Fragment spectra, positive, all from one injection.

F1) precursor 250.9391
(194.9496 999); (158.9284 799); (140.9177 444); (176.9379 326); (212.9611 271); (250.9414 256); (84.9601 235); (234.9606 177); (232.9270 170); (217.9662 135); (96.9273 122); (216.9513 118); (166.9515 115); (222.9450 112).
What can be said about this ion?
Likely inorganic or metal-containing ion. Eluted at 21 s.

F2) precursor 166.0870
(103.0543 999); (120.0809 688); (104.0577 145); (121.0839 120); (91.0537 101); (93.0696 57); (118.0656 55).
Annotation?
Tentatively Phenylalanine, NC(Cc1ccccc1)C(=O)O or a related isomer (C9H11NO2, [M+H]+). Eluted at 39 s.
Structure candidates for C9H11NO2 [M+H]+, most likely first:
Phenylalanine, NC(Cc1ccccc1)C(=O)O: 0.36
not listed: 0.64
Fragment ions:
91.0537 C7H7+ loss of C2H5NO2
93.0696 C7H9+ loss of C2H3NO2
103.0543 C8H7+ loss of CH5NO2
118.0656 C8H8N+ loss of CH4O2
120.0809 C8H10N+ loss of CH2O2

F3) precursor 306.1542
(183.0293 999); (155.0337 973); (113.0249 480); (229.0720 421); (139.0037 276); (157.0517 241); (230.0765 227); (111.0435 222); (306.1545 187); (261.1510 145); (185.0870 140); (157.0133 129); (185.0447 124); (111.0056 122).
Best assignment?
Ion formula probably C13H24NO7+. Eluted at 41 s.

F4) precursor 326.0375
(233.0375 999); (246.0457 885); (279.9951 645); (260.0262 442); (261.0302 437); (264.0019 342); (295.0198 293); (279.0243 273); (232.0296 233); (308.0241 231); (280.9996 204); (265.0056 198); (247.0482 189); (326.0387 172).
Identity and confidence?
Likely Urothion, CSc1c(C(O)CO)sc2nc3nc(N)[nH]c(=O)c3nc12 (C11H11N5O3S2, [M+H]+). Eluted at 100 s.
Structure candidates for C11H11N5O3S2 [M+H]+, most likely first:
Urothion, CSc1c(C(O)CO)sc2nc3nc(N)[nH]c(=O)c3nc12: 0.77
not listed: 0.23
Fragment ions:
232.0296 C9H6N5OS+ loss of C2H6O2S
246.0457 C10H8N5OS+ loss of CH4O2S
260.0262 C7H10N5O2S2+ loss of C4H2O
279.0243 C10H9N5OS2+•
279.9951 C9H6N5O2S2+ loss of C2H6O
295.0198 C10H9N5O2S2+•
326.0387 C11H12N5O3S2+ (precursor)

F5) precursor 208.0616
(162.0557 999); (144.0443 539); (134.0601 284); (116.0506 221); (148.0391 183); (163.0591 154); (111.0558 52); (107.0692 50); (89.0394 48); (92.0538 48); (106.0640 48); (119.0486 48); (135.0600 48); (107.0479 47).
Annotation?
Losses from the precursor: CH2O2 to 162.0557. No formula scored well. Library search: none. Eluted at 105 s.

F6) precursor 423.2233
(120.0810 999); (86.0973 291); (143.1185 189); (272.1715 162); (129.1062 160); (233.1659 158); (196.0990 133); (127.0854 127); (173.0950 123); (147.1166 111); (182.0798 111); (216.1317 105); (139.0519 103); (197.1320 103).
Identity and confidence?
Ion C20H31N4O6+, likely [M+H]+ of C20H30N4O6; structure open. This scan alone may not settle the call. Eluted at 105 s.
Fragment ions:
86.0973 C5H12N+
120.0810 C8H10N+
143.1185 C7H15N2O+
147.1166 C11H15+
173.0950 C10H11N3+•
182.0798 C7H10N4O2+•
196.0990 C13H12N2+•
197.1320 C15H17+
233.1659 C14H21N2O+

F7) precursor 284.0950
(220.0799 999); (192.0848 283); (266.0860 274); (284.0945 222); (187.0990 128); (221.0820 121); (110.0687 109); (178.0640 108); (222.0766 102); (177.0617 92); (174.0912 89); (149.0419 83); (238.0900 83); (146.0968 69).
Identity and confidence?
Ion C13H18NO4S+, likely [M+H]+ of C13H17NO4S; structure open. Eluted at 106 s.
Fragment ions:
146.0968 C10H12N+
149.0419 C9H9S+
174.0912 C11H12NO+
187.0990 C12H13NO+•
192.0848 C11H14NS+ loss of C2H4O4
220.0799 C12H14NOS+ loss of CH2O2 + H2O
222.0766 C11H12NO4+ loss of C2H6S
238.0900 C12H16NO2S+ loss of CH2O2
284.0945 C13H18NO4S+ (precursor)

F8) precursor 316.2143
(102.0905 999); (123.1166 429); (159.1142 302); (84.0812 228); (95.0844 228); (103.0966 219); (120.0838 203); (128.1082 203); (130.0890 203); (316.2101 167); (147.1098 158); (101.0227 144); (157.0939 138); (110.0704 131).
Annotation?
Small ions: 123.1166 C9H15+, 101.0227 C4H5O3+, 84.0812 C5H10N+. No formula scored well. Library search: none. Eluted at 107 s.

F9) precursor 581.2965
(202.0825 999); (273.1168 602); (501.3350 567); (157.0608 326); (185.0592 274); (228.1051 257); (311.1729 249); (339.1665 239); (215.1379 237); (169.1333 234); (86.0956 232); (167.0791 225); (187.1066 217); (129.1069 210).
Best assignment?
Small ions: 157.0608 C6H9N2O3+, 86.0956 C5H12N+. No formula scored well. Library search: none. Eluted at 110 s.

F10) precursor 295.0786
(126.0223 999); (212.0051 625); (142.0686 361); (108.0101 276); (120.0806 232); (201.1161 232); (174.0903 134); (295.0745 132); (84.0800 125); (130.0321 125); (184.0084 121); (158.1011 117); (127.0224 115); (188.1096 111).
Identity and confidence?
Ion formula probably C10H19N2O4S2+. This scan alone may not settle the call. Eluted at 112 s.
Structure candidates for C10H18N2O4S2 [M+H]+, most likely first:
CCC(C)C1=NC(C(=O)NCCS(=O)(=O)O)CS1: 0.30
not listed: 0.70
Fragment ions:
84.0800 C5H10N+
120.0806 C8H10N+
126.0223 C2H8NO3S+
130.0321 C5H8NOS+
142.0686 C7H12NS+
188.1096 C9H18NOS+
212.0051 C5H10NO4S2+ loss of C5H9N

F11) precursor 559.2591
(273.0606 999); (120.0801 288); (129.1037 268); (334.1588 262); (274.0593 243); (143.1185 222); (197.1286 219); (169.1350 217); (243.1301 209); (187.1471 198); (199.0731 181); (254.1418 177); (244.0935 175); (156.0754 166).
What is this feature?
Ion formula probably C24H39N4O11+. Another ion of the same compound would help confirm this. Eluted at 112 s.
Fragment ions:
120.0801 C8H10N+
143.1185 C7H15N2O+
197.1286 C10H17N2O2+
199.0731 C11H9N3O+•
243.1301 C6H19N4O6+
244.0935 C9H14N3O5+
254.1418 C16H18N2O+•
274.0593 C13H10N2O5+•

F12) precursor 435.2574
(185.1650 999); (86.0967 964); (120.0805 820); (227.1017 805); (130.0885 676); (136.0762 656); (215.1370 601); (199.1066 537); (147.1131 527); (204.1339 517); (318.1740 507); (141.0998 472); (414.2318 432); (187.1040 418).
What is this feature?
Ion formula probably C22H35N4O5+. This scan alone may not settle the call. Eluted at 112 s.
Fragment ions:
86.0967 C5H12N+
120.0805 C8H10N+
136.0762 C8H10NO+
147.1131 C6H15N2O2+
185.1650 C10H21N2O+
204.1339 C8H18N3O3+
227.1017 C10H15N2O4+
318.1740 C21H22N2O+•

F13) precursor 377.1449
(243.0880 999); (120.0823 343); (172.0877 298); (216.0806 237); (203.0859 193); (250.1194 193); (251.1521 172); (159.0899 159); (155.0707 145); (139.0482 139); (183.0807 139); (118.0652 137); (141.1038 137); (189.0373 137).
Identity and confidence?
[M+H]+ of C17H20N4O6; best candidate, uncertain: Riboflavin, Cc1cc2nc3c(=O)[nH]c(=O)nc-3n(CC(O)C(O)C(O)CO)c2cc1C. Likely class: Pteridines and derivatives. Eluted at 113 s.
Structure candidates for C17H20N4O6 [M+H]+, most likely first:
Riboflavin, Cc1cc2nc3c(=O)[nH]c(=O)nc-3n(CC(O)C(O)C(O)CO)c2cc1C: 0.58
Cc1ccc2c(nc3c(=O)[nH]c(=O)nc-3n2CC(O)C(O)C(O)CO)c1C: 0.09
not listed: 0.33
Fragment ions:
118.0652 C8H8N+
155.0707 C8H11O3+
172.0877 C10H10N3+
183.0807 C13H11O+
189.0373 C5H7N3O5+•
216.0806 C16H10N+
243.0880 C12H11N4O2+
250.1194 C12H16N3O3+
251.1521 C14H21NO3+•

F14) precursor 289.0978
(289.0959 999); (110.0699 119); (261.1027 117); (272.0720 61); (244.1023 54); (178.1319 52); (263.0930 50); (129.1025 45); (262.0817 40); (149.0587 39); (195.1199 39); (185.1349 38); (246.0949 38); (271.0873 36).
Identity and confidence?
Ion formula probably C18H13N2O2+. This scan alone may not settle the call. Eluted at 115 s.

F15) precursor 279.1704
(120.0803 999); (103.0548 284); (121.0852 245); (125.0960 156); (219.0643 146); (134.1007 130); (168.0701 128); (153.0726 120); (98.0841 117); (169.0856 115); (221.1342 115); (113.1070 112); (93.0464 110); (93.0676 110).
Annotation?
Ion C15H23N2O3+, likely [M+H]+ of C15H22N2O3; structure open. Eluted at 118 s.
Fragment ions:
103.0548 C8H7+
113.1070 C6H13N2+
120.0803 C8H10N+
125.0960 C8H13O+
169.0856 C9H13O3+

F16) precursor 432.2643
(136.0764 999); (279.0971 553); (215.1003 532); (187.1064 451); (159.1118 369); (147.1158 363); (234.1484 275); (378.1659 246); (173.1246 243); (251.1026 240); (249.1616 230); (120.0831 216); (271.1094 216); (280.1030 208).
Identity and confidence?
Small ions: 136.0764 C8H10NO+. No formula scored well. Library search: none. Eluted at 121 s.

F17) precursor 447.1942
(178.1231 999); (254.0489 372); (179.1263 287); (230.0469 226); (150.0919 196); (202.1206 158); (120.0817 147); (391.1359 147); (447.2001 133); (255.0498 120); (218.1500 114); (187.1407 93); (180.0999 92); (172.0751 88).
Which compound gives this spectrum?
Small ions: 150.0919 C9H12NO+. No formula scored well. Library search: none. Eluted at 121 s.

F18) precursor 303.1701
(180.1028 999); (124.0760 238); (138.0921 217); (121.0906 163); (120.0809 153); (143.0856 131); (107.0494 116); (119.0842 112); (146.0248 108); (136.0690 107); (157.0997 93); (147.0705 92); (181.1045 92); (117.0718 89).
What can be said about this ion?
Ion formula probably C17H23N2O3+. Eluted at 123 s.
Fragment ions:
107.0494 C7H7O+
120.0809 C8H10N+
124.0760 C7H10NO+
138.0921 C8H12NO+
143.0856 C11H11+
180.1028 C10H14NO2+

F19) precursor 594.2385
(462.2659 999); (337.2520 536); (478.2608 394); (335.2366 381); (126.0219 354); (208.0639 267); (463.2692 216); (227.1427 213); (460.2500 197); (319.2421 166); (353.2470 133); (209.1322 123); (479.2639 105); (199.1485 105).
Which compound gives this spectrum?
Ion formula probably C26H44NO10S2+. Likely class: Steroids and steroid derivatives. Eluted at 124 s.
Structure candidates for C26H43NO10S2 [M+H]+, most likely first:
CC(CCC(=O)NCCS(=O)(=O)O)C1CCC2C3C(O)C=C4CC(OS(=O)(=O)O)CCC4(C)C3CC(O)C12C: 0.30
not listed: 0.70
Fragment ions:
126.0219 C2H8NO3S+
199.1485 C15H19+
208.0639 C7H14NO4S+
209.1322 C16H17+
227.1427 C16H19O+
319.2421 C24H31+
335.2366 C24H31O+
337.2520 C24H33O+
353.2470 C24H33O2+
460.2500 C23H40O7S+•

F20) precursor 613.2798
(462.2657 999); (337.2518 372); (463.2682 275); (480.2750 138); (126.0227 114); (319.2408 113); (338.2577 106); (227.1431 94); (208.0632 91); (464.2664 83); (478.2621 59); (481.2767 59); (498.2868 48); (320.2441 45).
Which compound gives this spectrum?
Tentatively 3-Sulfocholyltaurine, CC(CCC(=O)NCCS(=O)(=O)O)C1CCC2C3C(O)CC4CC(OS(=O)(=O)O)CCC4(C)C3CC(O)C12C or a related isomer (C26H45NO10S2, [M+NH4]+). Likely class: Steroids and steroid derivatives. Eluted at 125 s.
Structure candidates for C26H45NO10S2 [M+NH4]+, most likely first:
3-Sulfocholyltaurine, CC(CCC(=O)NCCS(=O)(=O)O)C1CCC2C3C(O)CC4CC(OS(=O)(=O)O)CCC4(C)C3CC(O)C12C: 0.28
CC(CCC(=O)NCCS(=O)(=O)O)C1CCC2C3C(OS(=O)(=O)O)CC4CC(O)CCC4(C)C3CC(O)C12C: 0.14
CC(CCC(=O)NCCS(=O)(=O)O)C1CCC2C3C(O)CC4CC(O)CCC4(C)C3CC(OS(=O)(=O)O)C12C (in silico): 0.03
not listed: 0.55
Fragment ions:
126.0227 C2H8NO3S+
227.1431 C16H19O+

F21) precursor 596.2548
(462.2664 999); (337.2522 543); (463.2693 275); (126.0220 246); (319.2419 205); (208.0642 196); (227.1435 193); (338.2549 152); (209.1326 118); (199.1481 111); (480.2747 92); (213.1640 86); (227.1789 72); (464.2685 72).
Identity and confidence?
Tentatively 3-Sulfocholyltaurine, CC(CCC(=O)NCCS(=O)(=O)O)C1CCC2C3C(O)CC4CC(OS(=O)(=O)O)CCC4(C)C3CC(O)C12C or a related isomer (C26H45NO10S2, [M+H]+). Likely class: Steroids and steroid derivatives. Eluted at 127 s.
Structure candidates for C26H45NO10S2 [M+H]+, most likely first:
3-Sulfocholyltaurine, CC(CCC(=O)NCCS(=O)(=O)O)C1CCC2C3C(O)CC4CC(OS(=O)(=O)O)CCC4(C)C3CC(O)C12C: 0.40
CC(CCC(=O)NCCS(=O)(=O)O)C1CCC2C3C(OS(=O)(=O)O)CC4CC(O)CCC4(C)C3CC(O)C12C: 0.13
CC(CCC(=O)NCCS(=O)(=O)O)C1CCC2C3C(OS(=O)(=O)O)C(O)C4CC(O)CCC4(C)C3CCC12C: 0.06
not listed: 0.41
Fragment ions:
126.0220 C2H8NO3S+
199.1481 C15H19+
208.0642 C7H14NO4S+
209.1326 C16H17+
213.1640 C16H21+
227.1435 C16H19O+
227.1789 C17H23+
319.2419 C24H31+
337.2522 C24H33O+

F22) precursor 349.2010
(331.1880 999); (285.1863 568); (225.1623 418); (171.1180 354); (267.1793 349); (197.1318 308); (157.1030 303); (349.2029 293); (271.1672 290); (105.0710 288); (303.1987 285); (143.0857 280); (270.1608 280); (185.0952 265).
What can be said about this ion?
Ion C20H29O5+, likely [M+H]+ of C20H28O5; structure open. Eluted at 129 s.

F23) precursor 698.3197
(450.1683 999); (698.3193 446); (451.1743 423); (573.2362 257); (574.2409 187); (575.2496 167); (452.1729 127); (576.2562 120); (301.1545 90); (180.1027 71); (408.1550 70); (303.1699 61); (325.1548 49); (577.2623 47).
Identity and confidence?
Ion C35H48N5O8S+, likely [M+H]+ of C35H47N5O8S; structure open. Eluted at 131 s.
Structure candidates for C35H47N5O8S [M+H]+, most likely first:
C=CC1=C(C)C(Cc2[nH]c(Cc3[nH]c(CC4NC(=O)C(CC)=C4C)c(C)c3CCC(=O)O)c(CCC(=O)NCCS(=O)(=O)O)c2C)NC1=O (in silico): 0.15
not listed: 0.85
Fragment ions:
180.1027 C10H14NO2+
303.1699 C17H23N2O3+
573.2362 C28H37N4O7S+
574.2409 C33H36NO8+
575.2496 C31H35N4O7+
698.3193 C35H48N5O8S+ (precursor)

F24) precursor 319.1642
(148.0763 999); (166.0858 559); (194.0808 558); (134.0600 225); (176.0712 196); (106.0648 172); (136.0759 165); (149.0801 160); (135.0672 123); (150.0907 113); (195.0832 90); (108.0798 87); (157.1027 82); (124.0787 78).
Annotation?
Ion C17H23N2O4+, likely [M+H]+ of C17H22N2O4; structure open. Eluted at 131 s.
Fragment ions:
106.0648 C7H8N+
108.0798 C7H10N+
134.0600 C8H8NO+
135.0672 C8H9NO+•
136.0759 C8H10NO+
148.0763 C9H10NO+
150.0907 C9H12NO+
166.0858 C9H12NO2+
176.0712 C10H10NO2+
194.0808 C10H12NO3+

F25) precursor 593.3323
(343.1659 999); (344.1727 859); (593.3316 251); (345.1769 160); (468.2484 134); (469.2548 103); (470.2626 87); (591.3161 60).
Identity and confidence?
Ion C33H45N4O6+, likely [M+H]+ of C33H44N4O6; structure open. Likely class: Tetrapyrroles and derivatives. Eluted at 132 s.
Structure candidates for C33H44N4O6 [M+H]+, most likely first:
CCC1=C(C)C(=O)NC1CC1=NC(=Cc2[nH]c(CC3NC(=O)C(CC)C3C)c(C)c2CCC(=O)O)C(CCC(=O)O)=C1C (in silico): 0.12
CCC=C(C)C(Cc1[nH]c(C=C2N=C(CC3NC(=O)C(C)=C3CC)C(C)=C2CCC(=O)O)c(CCC(=O)O)c1C)NC=O: 0.04
not listed: 0.84
Fragment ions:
343.1659 C19H23N2O4+
344.1727 C19H24N2O4+•
468.2484 C26H34N3O5+
593.3316 C33H45N4O6+ (precursor)

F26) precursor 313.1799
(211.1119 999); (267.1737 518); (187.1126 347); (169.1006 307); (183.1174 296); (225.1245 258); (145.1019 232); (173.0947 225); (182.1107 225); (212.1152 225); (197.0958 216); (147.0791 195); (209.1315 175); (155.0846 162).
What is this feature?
Ion C20H25O3+, likely [M+H]+ of C20H24O3; structure open. Eluted at 136 s.
Structure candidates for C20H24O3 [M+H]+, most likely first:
CCc1c(C)ccc2c1C(=O)CC1C3(C)CCCC21COC3=O: 0.26
C=C(C)c1ccc2c(c1)C(=O)CC1C(C)(C(=O)O)CCCC21C (in silico): 0.08
CCc1c(C)ccc2c1C(=O)CC1C3(C)CCCC21OCC3=O: 0.04
not listed: 0.62
Fragment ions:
145.1019 C11H13+
155.0846 C12H11+
169.1006 C13H13+
183.1174 C14H15+
187.1126 C13H15O+
197.0958 C14H13O+
209.1315 C16H17+
211.1119 C15H15O+
267.1737 C19H23O+ loss of CH2O2

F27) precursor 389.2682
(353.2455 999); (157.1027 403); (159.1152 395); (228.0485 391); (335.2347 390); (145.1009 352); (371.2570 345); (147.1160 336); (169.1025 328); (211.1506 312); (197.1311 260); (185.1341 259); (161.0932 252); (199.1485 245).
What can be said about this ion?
Ion formula C24H37O4+; adduct and structure open. This scan alone may not settle the call. Eluted at 136 s.

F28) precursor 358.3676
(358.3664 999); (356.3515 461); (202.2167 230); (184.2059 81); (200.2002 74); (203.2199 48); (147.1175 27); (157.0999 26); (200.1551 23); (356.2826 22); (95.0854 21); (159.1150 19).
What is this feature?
Ion C22H48NO2+, likely [M]+ of C22H48NO2; structure open. Eluted at 142 s.

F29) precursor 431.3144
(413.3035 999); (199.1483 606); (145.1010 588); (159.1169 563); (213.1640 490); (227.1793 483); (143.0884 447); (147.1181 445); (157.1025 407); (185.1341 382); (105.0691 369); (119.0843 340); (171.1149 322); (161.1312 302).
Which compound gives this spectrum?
Ion formula C27H43O4+; adduct and structure open. Eluted at 143 s.

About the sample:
Organism or sample type: Mus musculus
MS platform: impact
Sample: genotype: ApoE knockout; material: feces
Dataset: ApoE-Knockout Mice Hypoxia Antibiotics
Keywords: Fecal, Mouse, Hypoxia
